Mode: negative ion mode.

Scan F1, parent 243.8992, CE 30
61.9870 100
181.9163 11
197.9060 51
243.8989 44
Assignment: Likely inorganic or metal-containing ion. Eluted at 625 s.

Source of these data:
Organism: Arabidopsis thaliana
MS platform: Thermo Q Exactive HF hybrid Orbitrap
This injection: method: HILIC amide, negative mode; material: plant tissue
Dataset: Arabidopsis Nit1 knockout metabolomics
Accession: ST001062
